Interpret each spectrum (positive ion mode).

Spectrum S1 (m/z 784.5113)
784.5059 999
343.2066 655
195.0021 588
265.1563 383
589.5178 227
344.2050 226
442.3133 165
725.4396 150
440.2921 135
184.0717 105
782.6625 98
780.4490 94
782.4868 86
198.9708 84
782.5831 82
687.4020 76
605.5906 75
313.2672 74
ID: Neutral losses: C3H9N to 725.4396. No confident formula. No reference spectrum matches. Elutes at 12.1 min.

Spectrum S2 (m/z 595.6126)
298.3099 999 C19H40NO+
299.3131 184
310.3093 130 C20H40NO+
284.2945 93 C18H38NO+
300.3217 25
311.3100 24
ID: Best ion formula, uncertain: C38H79N2O2+. (p = 0.69). Elutes at 8.9 min.

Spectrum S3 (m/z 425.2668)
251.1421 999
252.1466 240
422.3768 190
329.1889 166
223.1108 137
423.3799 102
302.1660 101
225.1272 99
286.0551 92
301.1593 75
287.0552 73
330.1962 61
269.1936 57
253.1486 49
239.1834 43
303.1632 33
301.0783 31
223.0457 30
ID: Best ion formula, uncertain: C30H34NO+. The selected precursor is its M+1 isotope peak. (p = 0.68). Elutes at 8.2 min.

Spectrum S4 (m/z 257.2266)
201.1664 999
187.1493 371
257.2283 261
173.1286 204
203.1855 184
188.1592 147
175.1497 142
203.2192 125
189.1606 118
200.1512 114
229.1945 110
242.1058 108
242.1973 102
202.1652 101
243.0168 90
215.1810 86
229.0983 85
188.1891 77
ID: Best ion formula, uncertain: C19H29+. May be an in-source fragment. Much of the strong signal is not assigned to this ion. Elutes at 8.3 min.

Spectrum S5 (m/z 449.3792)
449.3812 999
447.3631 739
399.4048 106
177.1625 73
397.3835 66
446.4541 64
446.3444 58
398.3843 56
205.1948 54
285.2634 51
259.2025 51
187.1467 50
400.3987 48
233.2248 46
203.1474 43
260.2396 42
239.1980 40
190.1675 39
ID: Tentative formulas, best first: C32H49O+, score 0.13. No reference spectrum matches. Elutes at 10.2 min.

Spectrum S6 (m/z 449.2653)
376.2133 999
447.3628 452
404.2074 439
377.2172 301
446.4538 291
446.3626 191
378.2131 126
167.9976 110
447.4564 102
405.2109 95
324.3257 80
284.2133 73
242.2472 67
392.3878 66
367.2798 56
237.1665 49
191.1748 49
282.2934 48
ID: Best ion formula, uncertain: C25H33N6O2+. Elutes at 9.8 min.

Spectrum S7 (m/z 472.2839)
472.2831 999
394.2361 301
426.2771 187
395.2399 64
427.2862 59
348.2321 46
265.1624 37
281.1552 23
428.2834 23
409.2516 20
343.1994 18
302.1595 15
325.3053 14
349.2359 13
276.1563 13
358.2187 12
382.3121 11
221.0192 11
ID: Neutral losses: CH2O2 to 426.2771, C6H6 to 394.2361. Tentative formulas, best first: C23H42N3O5S+, score 0.39. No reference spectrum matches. Elutes at 8.3 min.

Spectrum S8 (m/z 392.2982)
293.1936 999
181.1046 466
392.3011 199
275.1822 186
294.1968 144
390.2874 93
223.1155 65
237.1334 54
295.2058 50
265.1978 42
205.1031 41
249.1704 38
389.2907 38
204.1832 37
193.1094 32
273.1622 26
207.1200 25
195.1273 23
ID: Tentative formulas, best first: C24H42NOS+, score 0.18. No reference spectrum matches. Elutes at 8.8 min.

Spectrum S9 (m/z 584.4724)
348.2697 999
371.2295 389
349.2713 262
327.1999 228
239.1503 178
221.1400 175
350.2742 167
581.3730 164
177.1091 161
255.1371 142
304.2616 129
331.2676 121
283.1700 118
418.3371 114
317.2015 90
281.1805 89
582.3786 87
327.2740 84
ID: Best ion formula, uncertain: C30H66NO9+. Elutes at 8.0 min.

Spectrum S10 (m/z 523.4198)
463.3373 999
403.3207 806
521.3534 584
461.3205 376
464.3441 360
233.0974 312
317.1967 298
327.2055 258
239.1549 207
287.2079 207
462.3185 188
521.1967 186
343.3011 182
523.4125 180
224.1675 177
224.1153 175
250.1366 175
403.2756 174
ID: Best ion formula, uncertain: C28H59O8+. Another ion of the same compound would help confirm this. Much of the strong signal is not assigned to this ion. Elutes at 8.0 min.

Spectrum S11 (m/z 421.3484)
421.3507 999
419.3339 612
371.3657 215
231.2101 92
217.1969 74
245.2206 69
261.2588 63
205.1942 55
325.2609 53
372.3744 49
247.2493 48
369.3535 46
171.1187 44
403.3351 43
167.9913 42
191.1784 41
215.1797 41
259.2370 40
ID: Tentative formulas, best first: C27H49OS+, score 0.29. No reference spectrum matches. Elutes at 9.8 min.

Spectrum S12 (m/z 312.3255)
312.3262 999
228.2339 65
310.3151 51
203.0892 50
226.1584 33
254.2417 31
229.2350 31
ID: Best ion formula, uncertain: C20H42NO+. This scan alone may not settle the call. Elutes at 10.4 min.

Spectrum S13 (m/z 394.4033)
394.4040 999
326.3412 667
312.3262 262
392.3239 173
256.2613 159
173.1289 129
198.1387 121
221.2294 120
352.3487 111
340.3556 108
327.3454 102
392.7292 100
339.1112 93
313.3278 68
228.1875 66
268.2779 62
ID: Best ion formula, uncertain: C26H52NO+. Elutes at 10.7 min.

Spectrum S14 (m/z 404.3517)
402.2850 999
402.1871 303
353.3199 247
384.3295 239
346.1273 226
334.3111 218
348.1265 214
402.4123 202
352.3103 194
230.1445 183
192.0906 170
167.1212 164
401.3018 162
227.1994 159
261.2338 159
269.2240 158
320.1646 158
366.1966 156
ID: Best ion formula, uncertain: C26H46NO2+. Elutes at 8.9 min.

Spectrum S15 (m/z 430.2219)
263.1416 999 C19H19O+
245.1416 247 C15H19NO2+•
264.1412 240
428.3285 220
428.4171 202
224.1292 125
233.1327 100 C18H17+
265.1533 100
249.1376 99
218.0180 98
296.1857 97 C16H26NO4+
215.0906 96 C10H15O5+
181.0998 93
334.3100 93
232.1221 91
263.2367 91
167.9911 89
224.0581 86
ID: Best ion formula, uncertain: C24H32NO6+. This scan alone may not settle the call. (p = 0.78). Elutes at 8.2 min.

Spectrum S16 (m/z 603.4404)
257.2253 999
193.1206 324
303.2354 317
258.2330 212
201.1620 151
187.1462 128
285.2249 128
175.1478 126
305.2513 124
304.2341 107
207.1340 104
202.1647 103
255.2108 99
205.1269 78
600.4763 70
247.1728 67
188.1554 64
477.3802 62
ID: Best ion formula, uncertain: C40H59O4+. Another ion of the same compound would help confirm this. Elutes at 10.1 min.

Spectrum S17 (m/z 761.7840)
368.3892 999 C24H50NO+
394.4036 356 C26H52NO+
369.3926 335
395.4050 145
634.3204 82
758.4659 78
366.3722 64 C24H48NO+
308.2922 64
370.4027 49 C24H52NO+
759.4660 47
635.3267 39
500.4032 37
636.3157 34
701.5601 25
309.2988 24
223.1478 22
701.4800 22
589.5303 22
ID: Best ion formula, uncertain: C50H101N2O2+. (p = 0.79). Elutes at 10.2 min.

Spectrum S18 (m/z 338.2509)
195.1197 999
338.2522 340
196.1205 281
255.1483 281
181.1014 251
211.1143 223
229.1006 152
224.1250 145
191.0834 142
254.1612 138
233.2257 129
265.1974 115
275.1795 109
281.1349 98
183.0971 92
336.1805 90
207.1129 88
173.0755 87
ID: Best ion formula, uncertain: C20H36NOS+. Elutes at 8.3 min.

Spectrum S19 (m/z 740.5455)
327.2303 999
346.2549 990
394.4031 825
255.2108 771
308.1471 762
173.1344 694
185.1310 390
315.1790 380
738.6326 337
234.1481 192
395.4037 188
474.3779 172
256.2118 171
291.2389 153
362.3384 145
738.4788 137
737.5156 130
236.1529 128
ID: Best ion formula, uncertain: C38H79NO10P+. This scan alone may not settle the call. Elutes at 10.3 min.

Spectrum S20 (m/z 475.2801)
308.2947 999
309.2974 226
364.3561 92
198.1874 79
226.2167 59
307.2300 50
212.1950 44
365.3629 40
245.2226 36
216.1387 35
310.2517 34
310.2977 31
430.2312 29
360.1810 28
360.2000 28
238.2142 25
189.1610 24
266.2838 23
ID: Tentative formulas, best first: C26H39N2O6+, score 0.16. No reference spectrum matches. Elutes at 9.3 min.

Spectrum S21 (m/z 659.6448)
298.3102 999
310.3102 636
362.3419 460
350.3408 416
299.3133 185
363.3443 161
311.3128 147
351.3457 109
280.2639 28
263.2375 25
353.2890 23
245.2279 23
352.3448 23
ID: Tentative formulas, best first: C43H83N2O2+, score 0.69. If C43H83N2O2+: assigned ions: 362.3419 C24H44NO+, 350.3408 C23H44NO+, 310.3102 C20H40NO+, 298.3102 C19H40NO+. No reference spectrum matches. Elutes at 8.9 min.

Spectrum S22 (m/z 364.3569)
284.2944 999 C18H38NO+
362.2839 137
362.3401 124
364.3528 67 C24H46NO+ precursor
285.2993 59
282.2802 29
ID: Best ion formula, uncertain: C24H46NO+. May be an in-source fragment. (p = 0.89). Elutes at 10.4 min.

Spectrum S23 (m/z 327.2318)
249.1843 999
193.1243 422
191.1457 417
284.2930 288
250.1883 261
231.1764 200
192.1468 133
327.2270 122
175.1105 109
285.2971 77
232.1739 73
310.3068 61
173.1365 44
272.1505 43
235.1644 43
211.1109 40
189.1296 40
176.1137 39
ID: Best ion formula, uncertain: C22H31O2+. Much of the strong signal is not assigned to this ion. Elutes at 8.6 min.

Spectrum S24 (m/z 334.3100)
334.3098 999 C22H40NO+ precursor
240.2312 188 C15H30NO+
254.2477 185 C16H32NO+
271.2419 146 C20H31+
196.1686 131 C12H22NO+
247.2429 123 C18H31+
252.2317 118 C16H30NO+
238.2172 112 C15H28NO+
289.2523 107 C20H33O+
212.1989 85
198.1861 77
226.2167 66 C14H28NO+
290.2534 48
224.2014 44 C14H26NO+
237.2165 44
268.2631 44 C17H34NO+
272.2419 43
210.1832 42
ID: Best ion formula, uncertain: C22H40NO+. (p = 0.81). Elutes at 8.9 min.

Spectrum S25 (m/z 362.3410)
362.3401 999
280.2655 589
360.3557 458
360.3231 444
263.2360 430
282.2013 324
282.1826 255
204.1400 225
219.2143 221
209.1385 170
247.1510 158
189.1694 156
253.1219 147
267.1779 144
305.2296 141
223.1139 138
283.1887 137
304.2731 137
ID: Best ion formula, uncertain: C24H44NO+. Much of the strong signal is not assigned to this ion. Elutes at 9.1 min.

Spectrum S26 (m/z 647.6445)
298.3102 999 C19H40NO+
350.3412 607 C23H44NO+
299.3133 195
351.3449 129
310.3092 65 C20H40NO+
336.3249 30
338.3368 24
311.3105 20
438.1747 20
ID: Best ion formula, uncertain: C42H83N2O2+. (p = 0.67). Elutes at 9.0 min.

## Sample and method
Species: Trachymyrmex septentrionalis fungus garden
Instrument: maXis
Study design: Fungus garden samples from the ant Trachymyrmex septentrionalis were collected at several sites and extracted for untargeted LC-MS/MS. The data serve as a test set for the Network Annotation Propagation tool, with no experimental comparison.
Extract: dichloromethane/methanol
Material: fungus garden
Method: C18 reversed phase, ESI, maXis Q-TOF
Dataset: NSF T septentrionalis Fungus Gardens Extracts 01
